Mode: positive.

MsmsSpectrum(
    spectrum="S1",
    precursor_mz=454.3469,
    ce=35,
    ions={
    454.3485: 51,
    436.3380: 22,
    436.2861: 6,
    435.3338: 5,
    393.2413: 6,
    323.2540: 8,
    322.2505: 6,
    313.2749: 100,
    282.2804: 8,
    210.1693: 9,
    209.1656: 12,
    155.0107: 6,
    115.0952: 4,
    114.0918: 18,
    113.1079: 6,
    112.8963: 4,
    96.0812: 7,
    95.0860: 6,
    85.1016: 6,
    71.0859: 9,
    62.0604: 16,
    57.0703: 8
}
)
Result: C24H45N4O4+; most likely C24H44N4O4 as [M+H]+. No structure assigned. What was isolated is the M+1 isotope of that ion. The spectrum may be mixed. RT = 1.5 min

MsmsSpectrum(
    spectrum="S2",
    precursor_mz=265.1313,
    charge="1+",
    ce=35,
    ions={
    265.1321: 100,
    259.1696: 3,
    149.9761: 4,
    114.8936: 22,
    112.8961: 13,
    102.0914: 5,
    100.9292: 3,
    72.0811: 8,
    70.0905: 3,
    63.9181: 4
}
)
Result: Composition C12H22KN2O2+; not identified further. This ion alone may not settle the call. RT = 1.5 min

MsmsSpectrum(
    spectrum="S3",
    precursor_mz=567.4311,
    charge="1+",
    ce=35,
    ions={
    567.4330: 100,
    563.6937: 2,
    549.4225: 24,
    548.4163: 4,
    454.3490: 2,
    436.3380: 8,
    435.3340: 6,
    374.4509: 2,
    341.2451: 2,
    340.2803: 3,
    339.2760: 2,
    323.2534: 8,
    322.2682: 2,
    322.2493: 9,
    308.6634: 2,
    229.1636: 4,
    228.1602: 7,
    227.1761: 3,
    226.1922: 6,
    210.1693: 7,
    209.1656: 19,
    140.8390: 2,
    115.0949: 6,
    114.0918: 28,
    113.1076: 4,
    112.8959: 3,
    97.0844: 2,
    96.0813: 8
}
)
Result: [M+H]+ of C30H55N5O5; best candidate, uncertain: O=C1CCCCCNC(=O)CCCCCNC(=O)CCCCCNC(=O)CCCCCNC(=O)CCCCCN1. What was isolated is the M+1 isotope of that ion. RT = 1.5 min

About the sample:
Organism: Vibrio cholerae
Mass spectrometer: Thermo Fusion Orbitrap
Strain: N16961 background
Method: hilic pos
Material: bacterial cells
Sample: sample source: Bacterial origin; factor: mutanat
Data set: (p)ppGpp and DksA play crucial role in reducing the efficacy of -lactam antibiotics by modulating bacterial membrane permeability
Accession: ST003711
